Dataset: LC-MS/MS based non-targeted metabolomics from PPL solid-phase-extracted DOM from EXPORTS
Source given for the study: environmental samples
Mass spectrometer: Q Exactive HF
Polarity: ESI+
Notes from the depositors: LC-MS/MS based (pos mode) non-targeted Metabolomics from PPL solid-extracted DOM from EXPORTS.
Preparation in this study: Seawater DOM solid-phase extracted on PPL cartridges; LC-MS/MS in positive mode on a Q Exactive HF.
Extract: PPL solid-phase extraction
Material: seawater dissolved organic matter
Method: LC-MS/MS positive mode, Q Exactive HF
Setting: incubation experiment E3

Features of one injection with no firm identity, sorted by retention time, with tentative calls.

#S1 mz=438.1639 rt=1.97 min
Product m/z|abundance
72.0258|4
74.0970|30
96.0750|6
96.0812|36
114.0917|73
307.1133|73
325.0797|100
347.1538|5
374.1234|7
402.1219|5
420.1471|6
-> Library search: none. Tentative formulas, best first: C27H24N3OS+ (73% of fragment height). If right, neutral C27H23N3OS, [M+H]+. Under C27H24N3OS+: assigned ions: 325.0797 C21H13N2S+, 307.1133 C23H15O+, 114.0917 C6H12NO+, 96.0812 C6H10N+, 74.0970 C4H12N+.

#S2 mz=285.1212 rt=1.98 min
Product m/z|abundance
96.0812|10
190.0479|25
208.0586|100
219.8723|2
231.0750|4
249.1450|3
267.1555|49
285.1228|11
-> Tentative composition C14H18N2NaO3+. Another ion of the same compound would help confirm this. Some main peaks are unassigned, so the spectrum may be mixed.

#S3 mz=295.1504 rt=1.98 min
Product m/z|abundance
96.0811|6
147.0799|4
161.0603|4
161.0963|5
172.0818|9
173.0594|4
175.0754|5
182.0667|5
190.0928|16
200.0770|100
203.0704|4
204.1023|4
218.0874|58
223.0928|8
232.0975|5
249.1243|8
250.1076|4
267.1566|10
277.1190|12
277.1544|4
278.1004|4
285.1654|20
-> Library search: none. Formula: undetermined. Mass differences fit CO to 267.1566. Small ions: 96.0811 C6H10N+.

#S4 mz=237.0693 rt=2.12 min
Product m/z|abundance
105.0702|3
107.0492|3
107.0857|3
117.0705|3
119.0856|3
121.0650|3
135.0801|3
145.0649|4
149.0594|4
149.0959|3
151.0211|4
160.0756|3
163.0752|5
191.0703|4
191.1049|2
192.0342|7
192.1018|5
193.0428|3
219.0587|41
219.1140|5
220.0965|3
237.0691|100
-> Ion C11H13N2O2S+, likely [M+H]+ of C11H12N2O2S; structure open.
Fragment ions: 105.0702: C8H9+; 107.0492: C7H7O+; 107.0857: C8H11+; 117.0705: C9H9+; 119.0856: C9H11+; 121.0650: C8H9O+; 135.0801: C9H11O+; 145.0649: C10H9O+ loss of CH4N2OS; 149.0594: C9H9O2+ loss of C2H4N2S; 149.0959: C10H13O+ loss of CN2OS; 151.0211: C8H7OS+ loss of C3H6N2O; 160.0756: C10H10NO+ loss of CH3NOS; 163.0752: C10H11O2+ loss of CH2N2S; 193.0428: C9H9N2OS+ loss of C2H4O; 219.0587: C11H11N2OS+ loss of H2O; 237.0691: C11H13N2O2S+ precursor

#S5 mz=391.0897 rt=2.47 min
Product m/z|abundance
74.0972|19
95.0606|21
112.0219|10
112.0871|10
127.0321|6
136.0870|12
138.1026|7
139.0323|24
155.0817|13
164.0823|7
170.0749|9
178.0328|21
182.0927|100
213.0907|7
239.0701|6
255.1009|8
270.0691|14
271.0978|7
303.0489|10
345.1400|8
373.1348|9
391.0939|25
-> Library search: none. Tentative formulas, best first: C17H19N4O3S2+ (66% of fragment height). Small ions: 155.0817 C7H11N2O2+, 138.1026 C7H12N3+, 136.0870 C7H10N3+, 112.0871 C5H10N3+, 95.0606 C5H7N2+.

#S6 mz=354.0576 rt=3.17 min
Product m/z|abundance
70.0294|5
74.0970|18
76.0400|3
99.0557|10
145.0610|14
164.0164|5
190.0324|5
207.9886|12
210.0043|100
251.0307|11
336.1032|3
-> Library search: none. Tentative formulas, best first: C14H16N3O4S2+ (70% of fragment height); C10H14N5NaO6P+ (74% of fragment height). If right, neutral C14H15N3O4S2, [M+H]+. Under C14H16N3O4S2+: fragment formulas: 251.0307 C11H11N2OS2+, 210.0043 C9H8NOS2+, 207.9886 C9H6NOS2+, 190.0324 C10H8NOS+, 164.0164 C8H6NOS+, 145.0610 C5H9N2O3+, 99.0557 C4H7N2O+, 70.0294 C3H4NO+.

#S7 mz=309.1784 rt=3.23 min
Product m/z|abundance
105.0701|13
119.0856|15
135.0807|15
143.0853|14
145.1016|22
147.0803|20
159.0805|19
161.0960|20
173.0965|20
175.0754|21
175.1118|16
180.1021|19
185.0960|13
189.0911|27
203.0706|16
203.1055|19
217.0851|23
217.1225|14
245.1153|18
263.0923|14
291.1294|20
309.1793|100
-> Ion C14H26N2NaO4+, likely [M+Na]+ of C14H26N2O4; structure open. Class: Fatty Acyls. Another ion of the same compound would help confirm this.
Fragment ions: 105.0701: C8H9+; 119.0856: C9H11+; 135.0807: C9H11O+; 143.0853: C11H11+; 145.1016: C11H13+; 147.0803: C10H11O+; 159.0805: C11H11O+; 161.0960: C11H13O+; 173.0965: C12H13O+; 175.0754: C11H11O2+; 175.1118: C12H15O+; 180.1021: C10H14NO2+; 185.0960: C13H13O+; 189.0911: C12H13O2+; 203.1055: C11H16NaO2+; 217.1225: C14H17O2+ loss of H9N2NaO2; 309.1793: C14H26N2NaO4+ precursor

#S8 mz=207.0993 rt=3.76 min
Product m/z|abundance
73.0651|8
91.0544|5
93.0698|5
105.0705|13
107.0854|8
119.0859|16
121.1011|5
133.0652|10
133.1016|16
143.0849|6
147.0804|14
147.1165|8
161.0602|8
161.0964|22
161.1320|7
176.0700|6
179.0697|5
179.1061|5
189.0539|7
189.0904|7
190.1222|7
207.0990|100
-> Ion C10H16NaO3+, likely [M+Na]+ of C10H16O3; structure open.
Fragment ions: 73.0651: C4H9O+; 91.0544: C7H7+; 93.0698: C7H9+; 105.0705: C8H9+; 107.0854: C8H11+; 119.0859: C9H11+ loss of CH5NaO3; 121.1011: C9H13+ loss of CH3NaO3; 133.0652: C9H9O+ loss of CH7NaO2; 133.1016: C10H13+ loss of H3NaO3; 147.0804: C10H11O+ loss of H5NaO2; 207.0990: C10H16NaO3+ precursor
Possible structures for C10H16O3 [M+Na]+ (probability): 3-isopropenyl-6-oxoheptanoic acid, C=C(C)C(CCC(C)=O)CC(=O)O 0.10; not listed 0.90

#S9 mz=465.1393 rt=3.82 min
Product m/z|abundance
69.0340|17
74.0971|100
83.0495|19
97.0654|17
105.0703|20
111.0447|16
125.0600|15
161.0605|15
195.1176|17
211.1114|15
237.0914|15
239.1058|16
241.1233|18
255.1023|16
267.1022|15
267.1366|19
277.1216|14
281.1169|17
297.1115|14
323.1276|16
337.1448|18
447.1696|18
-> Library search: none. Formula: undetermined. Small ions: 125.0600 C7H9O2+, 111.0447 C6H7O2+, 105.0703 C8H9+, 97.0654 C6H9O+, 83.0495 C5H7O+, 74.0971 C4H12N+, 69.0340 C4H5O+.

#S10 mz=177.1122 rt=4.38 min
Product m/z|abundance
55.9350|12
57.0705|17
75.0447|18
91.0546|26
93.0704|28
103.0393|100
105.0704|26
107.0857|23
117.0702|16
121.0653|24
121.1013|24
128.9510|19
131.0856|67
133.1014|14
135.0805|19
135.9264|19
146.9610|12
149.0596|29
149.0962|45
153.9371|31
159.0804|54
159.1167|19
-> Ion C8H17O4+, likely [M+H]+ of C8H16O4; structure open.

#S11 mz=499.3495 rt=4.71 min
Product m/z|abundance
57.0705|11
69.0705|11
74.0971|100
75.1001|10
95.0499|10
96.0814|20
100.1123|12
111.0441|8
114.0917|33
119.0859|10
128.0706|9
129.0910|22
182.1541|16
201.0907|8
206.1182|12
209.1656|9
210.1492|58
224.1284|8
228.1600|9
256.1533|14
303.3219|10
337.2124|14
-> Ion C25H47N4O6+, likely [M+H]+ of C25H46N4O6; structure open.
Fragment ions: 57.0705: C4H9+; 69.0705: C5H9+; 74.0971: C4H12N+; 95.0499: C6H7O+; 96.0814: C6H10N+; 100.1123: C6H14N+; 111.0441: C6H7O2+; 114.0917: C6H12NO+; 119.0859: C9H11+; 128.0706: C6H10NO2+; 129.0910: C7H13O2+; 182.1541: C11H20NO+; 206.1182: C12H16NO2+; 209.1656: C12H21N2O+; 210.1492: C12H20NO2+; 224.1284: C12H18NO3+; 228.1600: C12H22NO3+; 256.1533: C11H20N4O3+•; 337.2124: C18H29N2O4+

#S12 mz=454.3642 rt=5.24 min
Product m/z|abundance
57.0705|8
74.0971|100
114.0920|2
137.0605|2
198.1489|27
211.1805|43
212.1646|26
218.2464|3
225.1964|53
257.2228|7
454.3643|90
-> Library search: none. Tentative formulas, best first: C25H48N3O4+ (81% of fragment height). If right, neutral C25H47N3O4, [M+H]+. Under C25H48N3O4+: fragment formulas: 257.2228 C14H29N2O2+, 225.1964 C13H25N2O+, 212.1646 C12H22NO2+, 211.1805 C12H23N2O+, 198.1489 C11H20NO2+, 74.0971 C4H12N+, 57.0705 C4H9+.

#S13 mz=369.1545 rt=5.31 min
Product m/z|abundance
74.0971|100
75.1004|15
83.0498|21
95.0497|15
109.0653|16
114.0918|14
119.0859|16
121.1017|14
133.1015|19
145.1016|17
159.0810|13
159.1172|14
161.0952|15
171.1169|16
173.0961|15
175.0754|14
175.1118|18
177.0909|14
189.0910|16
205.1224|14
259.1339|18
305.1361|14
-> Tentative composition C18H25O8+.
Fragment ions: 83.0498: C5H7O+; 95.0497: C6H7O+; 109.0653: C7H9O+; 119.0859: C9H11+; 121.1017: C9H13+; 133.1015: C10H13+; 145.1016: C11H13+; 159.0810: C11H11O+; 159.1172: C12H15+; 171.1169: C13H15+; 173.0961: C12H13O+; 175.0754: C11H11O2+; 175.1118: C12H15O+; 177.0909: C11H13O2+; 189.0910: C12H13O2+; 205.1224: C13H17O2+; 259.1339: C16H19O3+

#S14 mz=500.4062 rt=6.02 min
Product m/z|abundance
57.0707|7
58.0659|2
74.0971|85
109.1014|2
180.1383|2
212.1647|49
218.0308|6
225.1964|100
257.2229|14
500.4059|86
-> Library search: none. Tentative formulas, best first: C27H54N3O5+ (78% of fragment height). If right, neutral C27H53N3O5, [M+H]+. Under C27H54N3O5+: peaks explained: 257.2229 C14H29N2O2+, 225.1964 C13H25N2O+, 212.1647 C12H22NO2+, 74.0971 C4H12N+, 57.0707 C4H9+.

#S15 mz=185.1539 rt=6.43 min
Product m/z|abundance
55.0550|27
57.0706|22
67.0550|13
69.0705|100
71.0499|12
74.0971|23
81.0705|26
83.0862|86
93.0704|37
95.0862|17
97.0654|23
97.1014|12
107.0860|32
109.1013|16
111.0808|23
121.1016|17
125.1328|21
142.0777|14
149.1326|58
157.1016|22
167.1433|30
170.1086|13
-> Likely delta-Undecalactone, CCCCCCC1CCCC(=O)O1 or a close isomer (C11H20O2, [M+H]+).
Fragment ions: 55.0550: C4H7+; 57.0706: C4H9+; 67.0550: C5H7+; 69.0705: C5H9+; 71.0499: C4H7O+; 81.0705: C6H9+; 83.0862: C6H11+; 93.0704: C7H9+ loss of C4H12O2; 95.0862: C7H11+ loss of C4H10O2; 97.0654: C6H9O+ loss of C5H12O; 97.1014: C7H13+ loss of C4H8O2; 107.0860: C8H11+ loss of C3H10O2; 109.1013: C8H13+ loss of C3H8O2; 111.0808: C7H11O+ loss of C4H10O; 121.1016: C9H13+ loss of C2H8O2; 125.1328: C9H17+ loss of C2H4O2; 149.1326: C11H17+ loss of 2 H2O; 167.1433: C11H19O+ loss of H2O
Possible structures (probability): delta-Undecalactone, CCCCCCC1CCCC(=O)O1 as [M+H]+ 0.31; 11-hydroxyundecanoic acid, O=C(O)CCCCCCCCCCO as [M+H-H2O]+ 0.06; CCCCCCC1(C)CCC(=O)O1 as [M+H]+ 0.04; not listed 0.59
